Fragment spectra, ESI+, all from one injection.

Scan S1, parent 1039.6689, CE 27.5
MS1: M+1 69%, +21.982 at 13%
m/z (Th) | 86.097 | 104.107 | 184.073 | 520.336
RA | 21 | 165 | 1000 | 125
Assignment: Best ion formula, uncertain: C52H101N2O14P2+. Likely class: Glycerophospholipids. RT = 5.5 min.
Assigned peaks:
104.107 C5H14NO+

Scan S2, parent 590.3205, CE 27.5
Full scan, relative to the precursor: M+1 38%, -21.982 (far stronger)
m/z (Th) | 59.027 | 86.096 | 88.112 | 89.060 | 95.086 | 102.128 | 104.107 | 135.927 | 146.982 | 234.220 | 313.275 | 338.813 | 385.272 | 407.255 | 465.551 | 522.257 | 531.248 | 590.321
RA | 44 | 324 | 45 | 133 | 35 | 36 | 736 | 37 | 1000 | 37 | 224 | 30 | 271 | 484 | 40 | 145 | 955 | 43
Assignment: Tentatively the lipid LPC 22:6 (C30H50NO7P, [M+Na]+). RT = 5.5 min.
Assigned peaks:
590.321 precursor
531.248 C27H41NaO7P+ (C3H9N lost)
522.257 C25H42NNaO7P+ (C5H8 lost)
385.272 C25H37O3+
146.982 C2H5NaO4P+
104.107 C5H14NO+
88.112 C5H14N+
86.096 C5H12N+

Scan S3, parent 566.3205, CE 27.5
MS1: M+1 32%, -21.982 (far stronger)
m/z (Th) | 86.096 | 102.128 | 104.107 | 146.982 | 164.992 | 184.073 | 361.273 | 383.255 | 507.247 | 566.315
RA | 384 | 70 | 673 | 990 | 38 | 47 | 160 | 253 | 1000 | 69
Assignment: Likely the lipid LPC 20:4 (C28H50NO7P, [M+Na]+). RT = 5.6 min.
Assigned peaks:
566.315 precursor
507.247 C25H41NaO7P+ (C3H9N lost)
361.273 C23H37O3+
146.982 C2H5NaO4P+
104.107 C5H14NO+
102.128 C6H16N+
86.096 C5H12N+

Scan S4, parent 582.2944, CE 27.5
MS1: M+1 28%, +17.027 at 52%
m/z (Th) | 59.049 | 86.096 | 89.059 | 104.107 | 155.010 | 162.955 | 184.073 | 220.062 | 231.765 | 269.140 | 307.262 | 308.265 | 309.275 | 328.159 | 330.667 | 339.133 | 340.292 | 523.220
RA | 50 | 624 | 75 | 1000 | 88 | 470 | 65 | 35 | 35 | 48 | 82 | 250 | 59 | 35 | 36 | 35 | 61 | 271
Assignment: Best ion formula, uncertain: C28H50KNO7P+. RT = 5.6 min.
Assigned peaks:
523.220 C25H41KO7P+ (C3H9N lost)
307.262 C20H35O2+
162.955 C2H5KO4P+
104.107 C5H14NO+
86.096 C5H12N+
59.049 C3H7O+

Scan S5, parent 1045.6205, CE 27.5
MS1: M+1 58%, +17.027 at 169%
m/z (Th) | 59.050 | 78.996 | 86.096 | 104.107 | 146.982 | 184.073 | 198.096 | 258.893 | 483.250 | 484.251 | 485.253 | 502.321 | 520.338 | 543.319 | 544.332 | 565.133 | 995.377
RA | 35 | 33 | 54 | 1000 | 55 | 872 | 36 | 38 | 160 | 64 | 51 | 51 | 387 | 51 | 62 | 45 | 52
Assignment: Low-mass fragments fit 104.107 C5H14NO+, 86.096 C5H12N+. Formula: undetermined. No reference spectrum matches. RT = 5.6 min

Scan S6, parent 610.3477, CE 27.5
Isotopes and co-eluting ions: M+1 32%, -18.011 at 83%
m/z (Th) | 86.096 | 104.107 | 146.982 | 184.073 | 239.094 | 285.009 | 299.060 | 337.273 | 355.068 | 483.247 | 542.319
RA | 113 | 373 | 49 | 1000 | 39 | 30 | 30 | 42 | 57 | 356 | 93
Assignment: Low-mass fragments fit 104.107 C5H14NO+, 86.096 C5H12N+. Formula: undetermined. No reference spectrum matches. RT = 5.6 min

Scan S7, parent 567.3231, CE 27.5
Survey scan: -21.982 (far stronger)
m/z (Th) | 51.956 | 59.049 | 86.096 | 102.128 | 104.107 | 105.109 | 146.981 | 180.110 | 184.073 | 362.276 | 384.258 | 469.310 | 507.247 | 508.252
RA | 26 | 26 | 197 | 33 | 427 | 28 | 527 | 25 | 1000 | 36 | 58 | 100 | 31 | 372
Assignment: The ion is C28H50NNaO7P+. Likely class: Glycerophospholipids. What was isolated is the M+1 isotope of that ion. RT = 5.6 min

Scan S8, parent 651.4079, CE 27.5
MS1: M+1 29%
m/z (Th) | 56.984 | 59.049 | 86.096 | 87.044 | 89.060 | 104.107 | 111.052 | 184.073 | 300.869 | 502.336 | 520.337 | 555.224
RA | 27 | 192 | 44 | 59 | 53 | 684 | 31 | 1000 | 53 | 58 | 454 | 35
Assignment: Low-mass fragments fit 104.107 C5H14NO+, 89.060 C4H9O2+, 87.044 C4H7O2+, 59.049 C3H7O+. Formula candidates: C30H60N4O9P+ (84% of fragment height). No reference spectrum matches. RT = 5.6 min

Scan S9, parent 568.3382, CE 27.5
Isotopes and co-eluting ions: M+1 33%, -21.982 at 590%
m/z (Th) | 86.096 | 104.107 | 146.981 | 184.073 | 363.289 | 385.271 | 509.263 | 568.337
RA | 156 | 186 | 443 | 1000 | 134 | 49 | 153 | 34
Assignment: Likely the lipid LPC 22:6 (C30H50NO7P, [M+H]+). RT = 5.7 min.
Assigned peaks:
568.337 precursor
385.271 C18H42O6P+
363.289 C23H39O3+
104.107 C5H14NO+
86.096 C5H12N+

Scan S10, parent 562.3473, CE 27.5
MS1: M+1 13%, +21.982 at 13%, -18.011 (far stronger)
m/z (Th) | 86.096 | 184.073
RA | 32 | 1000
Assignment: Likely the lipid PC 20:2 (C28H52NO8P, [M+H]+). Another ion of the same compound would help confirm this. RT = 5.7 min

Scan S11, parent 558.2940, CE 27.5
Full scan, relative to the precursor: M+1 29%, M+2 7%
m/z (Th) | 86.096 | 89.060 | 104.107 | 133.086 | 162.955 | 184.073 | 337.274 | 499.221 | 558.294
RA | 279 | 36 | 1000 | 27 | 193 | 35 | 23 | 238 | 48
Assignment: Likely the lipid LPC 18:2 (C26H50NO7P, [M+K]+). RT = 5.7 min.
Assigned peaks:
558.294 precursor
499.221 C23H41KO7P+ (C3H9N lost)
162.955 C2H5KO4P+
104.107 C5H14NO+
86.096 C5H12N+

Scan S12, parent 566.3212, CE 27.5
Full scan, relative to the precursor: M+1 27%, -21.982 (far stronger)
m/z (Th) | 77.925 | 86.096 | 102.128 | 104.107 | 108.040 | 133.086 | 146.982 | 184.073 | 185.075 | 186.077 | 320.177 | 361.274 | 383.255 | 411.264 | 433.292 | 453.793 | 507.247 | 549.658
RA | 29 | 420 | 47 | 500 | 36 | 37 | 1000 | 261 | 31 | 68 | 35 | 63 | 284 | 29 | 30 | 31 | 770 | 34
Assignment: Likely the lipid LPC 20:4 (C28H50NO7P, [M+Na]+). RT = 5.8 min.
Assigned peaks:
507.247 C25H41NaO7P+ (C3H9N lost)
361.274 C23H37O3+
146.982 C2H5NaO4P+
104.107 C5H14NO+
102.128 C6H16N+
86.096 C5H12N+

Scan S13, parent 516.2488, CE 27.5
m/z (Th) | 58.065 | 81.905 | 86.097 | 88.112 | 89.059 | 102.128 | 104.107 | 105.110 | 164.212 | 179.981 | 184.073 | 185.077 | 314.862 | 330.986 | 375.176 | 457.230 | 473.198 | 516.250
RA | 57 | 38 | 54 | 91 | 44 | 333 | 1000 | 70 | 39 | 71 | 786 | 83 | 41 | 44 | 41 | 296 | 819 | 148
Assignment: Low-mass fragments fit 104.107 C5H14NO+, 102.128 C6H16N+, 88.112 C5H14N+, 86.097 C5H12N+, 58.065 C3H8N+. Formula: undetermined. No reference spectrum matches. RT = 5.8 min

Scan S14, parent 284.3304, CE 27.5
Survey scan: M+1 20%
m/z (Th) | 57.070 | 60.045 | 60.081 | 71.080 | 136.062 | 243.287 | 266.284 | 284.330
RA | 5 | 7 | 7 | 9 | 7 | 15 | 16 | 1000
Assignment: Best ion formula, uncertain: C19H42N+. A better scan would help confirm this. RT = 5.8 min

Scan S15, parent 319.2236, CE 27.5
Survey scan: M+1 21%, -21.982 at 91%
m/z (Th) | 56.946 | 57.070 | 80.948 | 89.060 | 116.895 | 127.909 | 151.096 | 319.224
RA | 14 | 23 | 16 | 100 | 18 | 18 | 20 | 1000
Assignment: Best ion formula, uncertain: C18H32NaO3+. A better scan would help confirm this. RT = 5.8 min.
Assigned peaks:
319.224 precursor
57.070 C4H9+

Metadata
Mass spectrometer: Thermo Q Exactive Orbitrap
Sample metadata: method: positive mode; run type: pooled QC; genotype: CHCHD10 S55L Het; material: Heart; treatment: Control Diet; sample source: Heart
Title: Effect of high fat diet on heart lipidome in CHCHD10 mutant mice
